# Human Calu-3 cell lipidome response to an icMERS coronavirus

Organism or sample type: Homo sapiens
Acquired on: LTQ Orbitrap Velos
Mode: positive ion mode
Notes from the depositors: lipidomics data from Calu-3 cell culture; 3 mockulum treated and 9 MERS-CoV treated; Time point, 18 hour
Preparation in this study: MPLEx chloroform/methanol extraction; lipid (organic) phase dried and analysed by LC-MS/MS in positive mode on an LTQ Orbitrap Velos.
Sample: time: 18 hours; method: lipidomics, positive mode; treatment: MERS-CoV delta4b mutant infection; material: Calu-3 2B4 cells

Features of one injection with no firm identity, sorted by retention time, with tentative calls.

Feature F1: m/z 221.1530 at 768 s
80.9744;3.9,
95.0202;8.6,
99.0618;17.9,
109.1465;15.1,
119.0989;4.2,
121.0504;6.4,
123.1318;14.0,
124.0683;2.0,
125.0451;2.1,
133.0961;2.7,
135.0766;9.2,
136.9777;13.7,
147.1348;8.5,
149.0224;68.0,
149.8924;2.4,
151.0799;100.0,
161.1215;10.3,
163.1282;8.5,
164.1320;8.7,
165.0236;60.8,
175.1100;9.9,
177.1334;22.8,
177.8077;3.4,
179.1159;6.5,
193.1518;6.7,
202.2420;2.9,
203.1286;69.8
Ion formula C14H21O2+; adduct and structure open. A better scan would help confirm this. Some main peaks are unassigned, so the spectrum may be mixed.

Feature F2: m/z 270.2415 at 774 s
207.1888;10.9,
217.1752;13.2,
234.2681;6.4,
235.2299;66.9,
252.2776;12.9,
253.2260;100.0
Ion formula probably C16H32NO2+. A better scan would help confirm this. Some main peaks are unassigned, so the spectrum may be mixed.

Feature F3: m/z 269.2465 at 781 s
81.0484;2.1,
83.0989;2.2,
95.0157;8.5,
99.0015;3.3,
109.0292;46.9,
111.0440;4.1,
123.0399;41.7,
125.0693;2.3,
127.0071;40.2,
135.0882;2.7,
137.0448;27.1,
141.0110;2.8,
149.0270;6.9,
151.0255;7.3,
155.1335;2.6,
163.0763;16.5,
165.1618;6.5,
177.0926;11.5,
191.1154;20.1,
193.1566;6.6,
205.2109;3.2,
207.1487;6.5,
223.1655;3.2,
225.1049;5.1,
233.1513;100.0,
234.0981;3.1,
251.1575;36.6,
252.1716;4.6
Ion formula probably C17H33O2+. Some main peaks are unassigned, so the spectrum may be mixed.

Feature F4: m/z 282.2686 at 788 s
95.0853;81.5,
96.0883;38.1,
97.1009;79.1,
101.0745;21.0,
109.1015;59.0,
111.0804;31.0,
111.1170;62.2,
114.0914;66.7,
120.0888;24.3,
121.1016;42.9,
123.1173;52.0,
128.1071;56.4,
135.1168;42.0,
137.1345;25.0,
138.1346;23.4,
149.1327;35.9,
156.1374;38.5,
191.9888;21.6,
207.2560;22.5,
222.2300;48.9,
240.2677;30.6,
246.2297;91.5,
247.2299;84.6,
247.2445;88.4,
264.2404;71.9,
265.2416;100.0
No confident match or formula.

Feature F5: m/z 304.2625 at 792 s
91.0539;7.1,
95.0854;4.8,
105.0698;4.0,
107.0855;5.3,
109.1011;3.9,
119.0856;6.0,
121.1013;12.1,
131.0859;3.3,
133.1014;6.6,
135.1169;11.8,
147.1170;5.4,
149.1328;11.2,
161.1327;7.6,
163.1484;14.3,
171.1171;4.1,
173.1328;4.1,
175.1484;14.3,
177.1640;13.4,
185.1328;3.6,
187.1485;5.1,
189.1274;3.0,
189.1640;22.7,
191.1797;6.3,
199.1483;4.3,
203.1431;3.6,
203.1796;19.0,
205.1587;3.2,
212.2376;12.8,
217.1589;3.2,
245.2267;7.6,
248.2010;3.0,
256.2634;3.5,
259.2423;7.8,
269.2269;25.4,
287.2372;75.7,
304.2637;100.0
Likely formula C20H33NO ([M+H]+, ion C20H34NO+). Class: Fatty Acyls. Confidence 0.96.
Annotated peaks: 91.0539: C7H7+; 95.0854: C7H11+; 105.0698: C8H9+; 107.0855: C8H11+; 109.1011: C8H13+; 119.0856: C9H11+; 121.1013: C9H13+; 131.0859: C10H11+; 133.1014: C10H13+; 135.1169: C10H15+; 147.1170: C11H15+; 149.1328: C11H17+; 161.1327: C12H17+; 163.1484: C12H19+; 173.1328: C13H17+; 175.1484: C13H19+; 177.1640: C13H21+; 187.1485: C14H19+; 189.1274: C13H17O+; 189.1640: C14H21+; 191.1797: C14H23+; 203.1431: C14H19O+; 203.1796: C15H23+; 205.1587: C14H21O+ (C6H13N lost); 212.2376: C14H30N+ (C6H4O lost); 217.1589: C15H21O+ (C5H13N lost); 245.2267: C18H29+ (C2H5NO lost); 248.2010: C16H26NO+ (C4H8 lost); 259.2423: C19H31+ (CH3NO lost); 269.2269: C20H29+ (H2O + NH3 lost); 287.2372: C20H31O+ (NH3 lost); 304.2637: precursor

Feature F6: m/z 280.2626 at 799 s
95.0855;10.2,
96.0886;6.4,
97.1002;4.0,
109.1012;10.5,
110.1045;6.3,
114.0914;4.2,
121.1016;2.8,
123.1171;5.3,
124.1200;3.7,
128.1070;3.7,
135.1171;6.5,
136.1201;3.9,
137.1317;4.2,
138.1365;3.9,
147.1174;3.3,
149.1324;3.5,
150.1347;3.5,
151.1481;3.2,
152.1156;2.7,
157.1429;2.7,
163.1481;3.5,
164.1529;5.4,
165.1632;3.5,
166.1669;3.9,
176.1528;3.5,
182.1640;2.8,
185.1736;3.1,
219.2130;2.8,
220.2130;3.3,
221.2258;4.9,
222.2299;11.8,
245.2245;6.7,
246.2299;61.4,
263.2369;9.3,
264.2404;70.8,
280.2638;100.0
Ion formula probably C18H34NO+. A better scan would help confirm this. Some main peaks are unassigned, so the spectrum may be mixed.

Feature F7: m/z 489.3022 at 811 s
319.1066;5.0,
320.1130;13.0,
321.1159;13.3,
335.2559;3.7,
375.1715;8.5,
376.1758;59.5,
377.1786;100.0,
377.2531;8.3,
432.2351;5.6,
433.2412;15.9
Ion formula probably C29H44O4P+. What was isolated is the M+2 isotope of that ion.

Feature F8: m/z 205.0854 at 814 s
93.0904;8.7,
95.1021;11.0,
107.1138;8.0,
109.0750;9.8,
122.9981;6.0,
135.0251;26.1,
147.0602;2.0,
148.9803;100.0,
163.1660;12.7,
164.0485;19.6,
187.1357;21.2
Ion formula probably C12H13O3+. A better scan would help confirm this. Some main peaks are unassigned, so the spectrum may be mixed.

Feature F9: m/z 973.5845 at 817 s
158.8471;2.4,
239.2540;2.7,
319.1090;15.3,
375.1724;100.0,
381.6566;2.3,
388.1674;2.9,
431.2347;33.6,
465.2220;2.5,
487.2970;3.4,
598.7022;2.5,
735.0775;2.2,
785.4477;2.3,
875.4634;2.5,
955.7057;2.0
Ion formula probably C58H87O8P2+. Confidence 0.83.
Candidates for C29H43O4P [2M+H]+, with the chance of each: CC(C)(C)c1cc2c(c(C(C)(C)C)c1)OP(=O)(O)Oc1c(cc(C(C)(C)C)cc1C(C)(C)C)C2 0.30; something else 0.70
Annotated peaks: 319.1090: C17H20O4P+; 375.1724: C21H28O4P+; 431.2347: C25H36O4P+

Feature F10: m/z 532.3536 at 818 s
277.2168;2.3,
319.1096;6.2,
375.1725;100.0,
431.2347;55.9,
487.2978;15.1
Formula candidates: C31H51NO4P+ (100% of fragment height). Losses from the precursor: C2H7N to 487.2978.

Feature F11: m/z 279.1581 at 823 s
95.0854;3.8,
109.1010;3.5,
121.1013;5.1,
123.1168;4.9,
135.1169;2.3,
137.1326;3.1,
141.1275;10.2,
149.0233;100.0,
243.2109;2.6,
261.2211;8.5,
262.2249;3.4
Likely formula C16H22O4 ([M+H]+, ion C16H23O4+). Class: Benzene and substituted derivatives. Confidence 0.96.
Candidates for C16H22O4 [M+H]+, with the chance of each: Dibutyl phthalate, CCCCOC(=O)c1ccccc1C(=O)OCCCC 0.30; Diisobutyl phthalate, CC(C)COC(=O)c1ccccc1C(=O)OCC(C)C 0.07; MEHP, CCCCC(CC)COC(=O)c1ccccc1C(=O)O 0.05; something else 0.58
Annotated peaks: 121.1013: C9H13+; 123.1168: C9H15+; 141.1275: C9H17O+; 149.0233: C8H5O3+

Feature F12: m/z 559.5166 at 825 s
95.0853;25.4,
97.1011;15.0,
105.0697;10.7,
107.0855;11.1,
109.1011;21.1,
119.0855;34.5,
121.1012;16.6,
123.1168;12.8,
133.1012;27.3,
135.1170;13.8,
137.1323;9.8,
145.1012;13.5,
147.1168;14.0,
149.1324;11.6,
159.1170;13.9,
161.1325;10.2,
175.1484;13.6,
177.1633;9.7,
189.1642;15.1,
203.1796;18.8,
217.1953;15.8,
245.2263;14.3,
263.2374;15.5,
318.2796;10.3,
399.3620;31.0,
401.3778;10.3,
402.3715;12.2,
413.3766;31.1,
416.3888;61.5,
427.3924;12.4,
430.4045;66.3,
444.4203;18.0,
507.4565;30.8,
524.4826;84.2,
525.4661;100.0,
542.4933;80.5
Ion formula probably C36H67N2O2+. Another ion of the same compound would help confirm this. Confidence 0.70.
Annotated peaks: 95.0853: C7H11+; 97.1011: C7H13+; 105.0697: C8H9+; 107.0855: C8H11+; 109.1011: C8H13+; 119.0855: C9H11+; 121.1012: C9H13+; 123.1168: C9H15+; 133.1012: C10H13+; 135.1170: C10H15+; 137.1323: C10H17+; 145.1012: C11H13+; 147.1168: C11H15+; 149.1324: C11H17+; 159.1170: C12H15+; 161.1325: C12H17+; 175.1484: C13H19+; 177.1633: C13H21+; 189.1642: C14H21+; 203.1796: C15H23+; 217.1953: C16H25+; 245.2263: C18H29+; 263.2374: C18H31O+; 318.2796: C21H36NO+; 399.3620: C28H47O+; 401.3778: C28H49O+; 402.3715: C27H48NO+; 413.3766: C29H49O+; 416.3888: C28H50NO+; 427.3924: C30H51O+; 430.4045: C29H52NO+; 444.4203: C30H54NO+; 524.4826: C36H62NO+ (H2O + NH3 lost); 542.4933: C36H64NO2+ (NH3 lost)

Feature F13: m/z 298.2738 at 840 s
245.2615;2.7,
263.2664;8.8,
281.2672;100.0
Ion formula probably C18H36NO2+. Some main peaks are unassigned, so the spectrum may be mixed.

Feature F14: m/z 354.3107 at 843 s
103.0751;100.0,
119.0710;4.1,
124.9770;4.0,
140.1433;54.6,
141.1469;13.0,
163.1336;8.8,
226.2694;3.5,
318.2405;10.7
Reads as siloxane background ion. A better scan would help confirm this. Confidence 0.93.

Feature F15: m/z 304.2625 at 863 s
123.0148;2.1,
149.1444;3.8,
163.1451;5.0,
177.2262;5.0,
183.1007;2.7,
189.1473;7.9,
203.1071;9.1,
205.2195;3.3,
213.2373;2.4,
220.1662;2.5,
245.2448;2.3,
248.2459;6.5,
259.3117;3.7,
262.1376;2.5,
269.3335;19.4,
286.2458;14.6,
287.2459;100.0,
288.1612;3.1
Ion formula probably C20H34NO+. Some main peaks are unassigned, so the spectrum may be mixed.

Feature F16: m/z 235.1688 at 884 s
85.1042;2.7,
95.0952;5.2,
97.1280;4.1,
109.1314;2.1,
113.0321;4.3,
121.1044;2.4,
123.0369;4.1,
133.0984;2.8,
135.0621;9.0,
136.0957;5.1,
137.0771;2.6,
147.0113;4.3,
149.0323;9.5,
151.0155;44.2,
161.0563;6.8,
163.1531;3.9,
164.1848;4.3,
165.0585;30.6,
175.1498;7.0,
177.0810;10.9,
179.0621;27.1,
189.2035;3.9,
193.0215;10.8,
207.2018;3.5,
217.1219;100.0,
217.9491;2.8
Ion formula C15H23O2+; adduct and structure open. A better scan would help confirm this. Some main peaks are unassigned, so the spectrum may be mixed.
